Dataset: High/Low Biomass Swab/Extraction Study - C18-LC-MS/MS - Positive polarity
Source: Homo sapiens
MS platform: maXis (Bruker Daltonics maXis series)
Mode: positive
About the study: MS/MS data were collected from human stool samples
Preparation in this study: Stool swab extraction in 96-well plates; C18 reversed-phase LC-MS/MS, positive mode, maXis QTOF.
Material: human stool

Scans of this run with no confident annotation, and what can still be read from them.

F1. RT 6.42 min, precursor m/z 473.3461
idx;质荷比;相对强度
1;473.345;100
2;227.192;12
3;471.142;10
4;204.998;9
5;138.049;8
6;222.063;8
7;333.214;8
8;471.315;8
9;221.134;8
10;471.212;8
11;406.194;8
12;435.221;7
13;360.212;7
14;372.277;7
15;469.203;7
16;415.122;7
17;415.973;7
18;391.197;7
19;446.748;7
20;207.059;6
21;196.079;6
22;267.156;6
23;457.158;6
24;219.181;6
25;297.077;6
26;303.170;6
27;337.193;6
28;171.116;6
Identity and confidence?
Ion formula C24H50NaO7+; adduct and structure open. This ion alone may not settle the call.

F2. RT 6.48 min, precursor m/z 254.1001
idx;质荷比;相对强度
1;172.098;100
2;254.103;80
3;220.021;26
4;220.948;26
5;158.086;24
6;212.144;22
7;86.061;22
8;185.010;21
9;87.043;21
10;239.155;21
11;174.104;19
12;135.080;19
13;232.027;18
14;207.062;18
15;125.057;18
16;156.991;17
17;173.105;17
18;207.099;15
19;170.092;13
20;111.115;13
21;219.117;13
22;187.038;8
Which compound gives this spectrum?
Best ion formula, uncertain: C10H17NNaO5+. A better scan would help confirm this.

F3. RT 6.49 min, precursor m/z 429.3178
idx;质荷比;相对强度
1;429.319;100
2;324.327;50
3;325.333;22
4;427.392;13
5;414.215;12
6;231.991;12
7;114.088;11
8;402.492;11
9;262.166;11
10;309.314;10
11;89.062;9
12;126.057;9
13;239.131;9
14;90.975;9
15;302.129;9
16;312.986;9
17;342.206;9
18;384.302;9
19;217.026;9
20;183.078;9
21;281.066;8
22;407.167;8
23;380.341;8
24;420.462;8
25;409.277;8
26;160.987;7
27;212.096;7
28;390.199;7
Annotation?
Best ion formula, uncertain: C22H46NaO6+. This ion alone may not settle the call.

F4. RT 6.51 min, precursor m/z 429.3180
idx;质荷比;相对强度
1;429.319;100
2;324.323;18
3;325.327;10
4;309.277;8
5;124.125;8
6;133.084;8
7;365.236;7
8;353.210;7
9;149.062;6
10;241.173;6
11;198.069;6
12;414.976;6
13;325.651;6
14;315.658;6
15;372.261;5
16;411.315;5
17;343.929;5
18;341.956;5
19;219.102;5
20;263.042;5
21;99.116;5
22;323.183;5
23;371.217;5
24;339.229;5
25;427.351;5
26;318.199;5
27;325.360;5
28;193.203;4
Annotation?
Ion formula C22H46NaO6+; adduct and structure open. This ion alone may not settle the call.

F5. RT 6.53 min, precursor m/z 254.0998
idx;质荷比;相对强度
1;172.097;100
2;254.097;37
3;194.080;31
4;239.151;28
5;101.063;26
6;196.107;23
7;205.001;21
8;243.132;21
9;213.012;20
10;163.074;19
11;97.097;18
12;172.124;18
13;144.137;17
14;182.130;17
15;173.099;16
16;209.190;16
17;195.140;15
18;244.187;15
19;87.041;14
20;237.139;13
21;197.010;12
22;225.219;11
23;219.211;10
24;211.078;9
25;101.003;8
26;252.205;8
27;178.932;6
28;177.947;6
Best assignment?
Best ion formula, uncertain: C10H17NNaO5+. A better scan would help confirm this. Much of the strong signal is not assigned to this ion.

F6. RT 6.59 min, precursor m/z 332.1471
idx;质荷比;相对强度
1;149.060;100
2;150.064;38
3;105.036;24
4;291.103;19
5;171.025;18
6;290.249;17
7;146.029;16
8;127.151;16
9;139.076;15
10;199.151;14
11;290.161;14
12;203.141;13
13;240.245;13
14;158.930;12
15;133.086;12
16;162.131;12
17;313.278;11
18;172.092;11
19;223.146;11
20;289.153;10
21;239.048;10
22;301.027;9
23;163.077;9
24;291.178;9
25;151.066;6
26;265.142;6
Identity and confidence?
Best ion formula, uncertain: C18H22NO5+. A better scan would help confirm this. Much of the strong signal is not assigned to this ion.

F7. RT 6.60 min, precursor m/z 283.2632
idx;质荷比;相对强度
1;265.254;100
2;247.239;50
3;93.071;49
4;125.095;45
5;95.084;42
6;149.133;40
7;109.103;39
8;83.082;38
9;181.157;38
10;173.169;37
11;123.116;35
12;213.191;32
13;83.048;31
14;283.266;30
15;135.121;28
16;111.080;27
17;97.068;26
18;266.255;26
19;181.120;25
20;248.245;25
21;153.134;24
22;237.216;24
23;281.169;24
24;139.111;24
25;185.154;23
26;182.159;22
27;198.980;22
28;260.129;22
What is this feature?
Ion formula C18H35O2+; adduct and structure open. Much of the strong signal is not assigned to this ion.

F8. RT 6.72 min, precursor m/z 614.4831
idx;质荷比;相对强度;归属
1;614.483;100;C31H68NO10+ precursor
2;133.085;49;C6H13O3+
3;597.453;23;C31H65O10+ (NH3 lost)
4;337.107;19;
5;177.112;17;C8H17O4+
6;598.463;7;
7;227.252;6;
8;89.058;6;C4H9O2+
9;416.253;6;C17H38NO10+
10;341.147;6;
11;329.018;5;
12;337.219;4;
13;382.348;4;
14;271.293;4;
15;392.149;4;
16;127.145;4;
17;484.559;4;
18;557.071;4;
19;597.586;4;
20;221.138;4;C10H21O5+
21;217.073;4;
22;233.073;4;
23;429.772;4;
24;113.130;4;
25;85.105;4;
26;407.245;4;
27;117.091;4;C6H13O2+
28;178.120;4;
Identity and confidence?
Best ion formula, uncertain: C31H68NO10+. Estimated probability 0.57.
Possible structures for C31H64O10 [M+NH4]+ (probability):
  CCCCCCCCCCCCCOCCOCCOCCOCCOCCOCCOCCOCCOCCO: 0.20
  CC(C)CCCCCCCCCCOCCOCCOCCOCCOCCOCCOCCOCCOCCO: 0.04
  other: 0.76

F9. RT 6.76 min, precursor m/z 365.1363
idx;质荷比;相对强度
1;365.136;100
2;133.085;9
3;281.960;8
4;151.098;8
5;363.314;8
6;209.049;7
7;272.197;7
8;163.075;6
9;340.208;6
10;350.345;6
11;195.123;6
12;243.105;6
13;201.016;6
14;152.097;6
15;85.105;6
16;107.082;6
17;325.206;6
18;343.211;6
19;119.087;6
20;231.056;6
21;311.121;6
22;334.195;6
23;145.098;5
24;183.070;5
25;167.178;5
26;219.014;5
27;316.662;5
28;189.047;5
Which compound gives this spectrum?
Ion formula C20H22NaO5+; adduct and structure open. This ion alone may not settle the call.

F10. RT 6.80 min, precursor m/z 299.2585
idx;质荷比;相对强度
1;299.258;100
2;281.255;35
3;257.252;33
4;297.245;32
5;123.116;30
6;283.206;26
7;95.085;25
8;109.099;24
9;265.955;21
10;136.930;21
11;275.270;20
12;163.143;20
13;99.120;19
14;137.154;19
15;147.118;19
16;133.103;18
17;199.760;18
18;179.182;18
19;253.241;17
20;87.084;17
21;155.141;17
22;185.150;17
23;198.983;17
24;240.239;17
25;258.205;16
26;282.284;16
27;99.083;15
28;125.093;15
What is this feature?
Best ion formula, uncertain: C18H35O3+. Much of the strong signal is not assigned to this ion.

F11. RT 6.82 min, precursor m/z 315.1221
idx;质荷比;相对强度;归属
1;149.059;100;C9H9O2+
2;105.034;22;C7H5O+
3;150.063;17;
4;292.945;10;
5;263.245;9;
6;203.181;7;
7;246.248;7;
8;217.012;7;
9;227.126;7;
10;256.164;6;
11;299.258;6;
12;226.174;6;
13;255.103;6;C16H15O3+ (C2H4O2 lost)
14;177.168;6;
15;298.116;6;
16;313.176;6;
17;161.050;6;
18;300.252;6;
19;254.100;5;
20;245.111;5;
21;290.093;5;
22;305.893;5;
23;313.229;5;
24;230.063;5;
25;259.158;5;
26;279.232;4;
27;255.131;3;
28;312.114;3;
Annotation?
[M+H]+ of C18H18O5; best candidate, uncertain: Diethylene glycol dibenzoate, O=C(OCCOCCOC(=O)c1ccccc1)c1ccccc1. Estimated probability 0.50.
Possible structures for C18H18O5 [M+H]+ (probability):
  Diethylene glycol dibenzoate, O=C(OCCOCCOC(=O)c1ccccc1)c1ccccc1: 0.50
  other: 0.50

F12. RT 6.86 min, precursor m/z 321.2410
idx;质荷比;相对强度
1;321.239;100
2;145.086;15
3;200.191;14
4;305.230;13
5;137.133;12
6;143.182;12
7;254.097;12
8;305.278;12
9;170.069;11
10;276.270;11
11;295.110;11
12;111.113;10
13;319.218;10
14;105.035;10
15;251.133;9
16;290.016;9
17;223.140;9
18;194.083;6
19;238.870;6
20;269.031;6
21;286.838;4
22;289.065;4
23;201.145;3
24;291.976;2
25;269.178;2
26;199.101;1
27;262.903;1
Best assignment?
Ion formula C18H34NaO3+; adduct and structure open. This ion alone may not settle the call.

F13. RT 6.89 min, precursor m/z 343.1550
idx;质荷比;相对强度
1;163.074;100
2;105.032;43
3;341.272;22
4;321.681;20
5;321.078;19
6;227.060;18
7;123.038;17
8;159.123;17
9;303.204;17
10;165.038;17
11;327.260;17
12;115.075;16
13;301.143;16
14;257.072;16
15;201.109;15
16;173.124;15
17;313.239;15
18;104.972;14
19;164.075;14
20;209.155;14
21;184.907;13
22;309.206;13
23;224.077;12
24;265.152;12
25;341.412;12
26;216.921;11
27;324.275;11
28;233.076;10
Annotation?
Likely Di(propylene glycol) dibenzoate, CC(COCC(C)OC(=O)c1ccccc1)OC(=O)c1ccccc1 or a close isomer (C20H22O5, [M+H]+). Much of the strong signal is not assigned to this ion.

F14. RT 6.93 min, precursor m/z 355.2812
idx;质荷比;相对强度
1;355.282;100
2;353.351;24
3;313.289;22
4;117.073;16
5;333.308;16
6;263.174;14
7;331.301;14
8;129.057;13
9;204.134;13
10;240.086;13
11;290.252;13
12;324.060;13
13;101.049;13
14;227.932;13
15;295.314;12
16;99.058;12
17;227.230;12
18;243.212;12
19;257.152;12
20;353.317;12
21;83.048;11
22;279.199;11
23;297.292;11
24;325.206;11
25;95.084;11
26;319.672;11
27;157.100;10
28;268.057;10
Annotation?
Best ion formula, uncertain: C19H40NaO4+. This ion alone may not settle the call. Much of the strong signal is not assigned to this ion.

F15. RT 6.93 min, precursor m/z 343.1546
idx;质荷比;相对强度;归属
1;163.075;100;C10H11O2+
2;105.035;35;C7H5O+
3;341.264;19;
4;164.078;19;
5;327.202;15;
6;314.190;13;
7;106.040;12;
8;243.095;11;
9;122.102;10;
10;275.038;10;
11;257.101;10;
12;213.084;10;
13;266.153;10;
14;285.184;10;
15;318.039;10;
16;131.078;10;
17;267.049;10;
18;197.008;9;
19;140.996;9;
20;204.884;9;
21;281.146;9;
22;315.107;9;
23;119.089;9;
24;261.217;9;
25;326.322;8;
26;301.134;8;
27;203.138;8;
28;221.190;7;
Identity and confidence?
Likely Di(propylene glycol) dibenzoate, CC(COCC(C)OC(=O)c1ccccc1)OC(=O)c1ccccc1 or a close isomer (C20H22O5, [M+H]+). Estimated probability 0.74.
Possible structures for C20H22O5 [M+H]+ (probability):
  Di(propylene glycol) dibenzoate, CC(COCC(C)OC(=O)c1ccccc1)OC(=O)c1ccccc1: 0.43
  3-(3-benzoyloxypropoxy)propyl benzoate, O=C(OCCCOCCCOC(=O)c1ccccc1)c1ccccc1: 0.06
  2-(2-benzoyloxypropoxy)propyl benzoate, CC(COC(=O)c1ccccc1)OCC(C)OC(=O)c1ccccc1: 0.06
  other: 0.45

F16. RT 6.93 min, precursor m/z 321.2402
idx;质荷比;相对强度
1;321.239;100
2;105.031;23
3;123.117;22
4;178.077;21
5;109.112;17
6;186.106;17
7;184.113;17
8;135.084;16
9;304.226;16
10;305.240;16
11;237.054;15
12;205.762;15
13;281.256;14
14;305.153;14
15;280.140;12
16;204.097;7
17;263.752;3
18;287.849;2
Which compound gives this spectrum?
Ion formula C18H34NaO3+; adduct and structure open. This ion alone may not settle the call.

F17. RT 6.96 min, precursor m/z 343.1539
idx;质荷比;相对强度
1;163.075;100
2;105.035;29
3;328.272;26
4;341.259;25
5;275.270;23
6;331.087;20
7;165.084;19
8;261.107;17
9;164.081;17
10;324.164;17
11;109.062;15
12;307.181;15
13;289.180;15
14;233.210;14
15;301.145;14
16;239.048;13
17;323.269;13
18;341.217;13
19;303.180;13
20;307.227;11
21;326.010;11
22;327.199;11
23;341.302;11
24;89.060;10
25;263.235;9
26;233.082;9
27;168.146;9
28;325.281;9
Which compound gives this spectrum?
Likely Di(propylene glycol) dibenzoate, CC(COCC(C)OC(=O)c1ccccc1)OC(=O)c1ccccc1 or a close isomer (C20H22O5, [M+H]+). Much of the strong signal is not assigned to this ion.

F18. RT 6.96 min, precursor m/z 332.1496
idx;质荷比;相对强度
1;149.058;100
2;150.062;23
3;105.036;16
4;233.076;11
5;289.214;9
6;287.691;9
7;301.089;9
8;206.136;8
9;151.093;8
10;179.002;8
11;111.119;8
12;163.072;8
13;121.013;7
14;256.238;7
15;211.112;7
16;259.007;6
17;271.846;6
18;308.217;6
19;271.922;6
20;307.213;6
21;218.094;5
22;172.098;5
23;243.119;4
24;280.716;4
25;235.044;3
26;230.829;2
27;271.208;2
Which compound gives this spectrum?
Best ion formula, uncertain: C18H22NO5+. Much of the strong signal is not assigned to this ion.

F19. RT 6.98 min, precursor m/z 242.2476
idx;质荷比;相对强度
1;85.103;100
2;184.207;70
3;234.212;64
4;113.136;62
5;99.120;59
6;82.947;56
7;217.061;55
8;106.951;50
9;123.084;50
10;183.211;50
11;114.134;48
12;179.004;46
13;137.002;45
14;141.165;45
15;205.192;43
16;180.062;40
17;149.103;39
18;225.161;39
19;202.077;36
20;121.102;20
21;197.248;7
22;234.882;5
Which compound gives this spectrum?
Best ion formula, uncertain: C15H32NO+. A better scan would help confirm this. Much of the strong signal is not assigned to this ion.
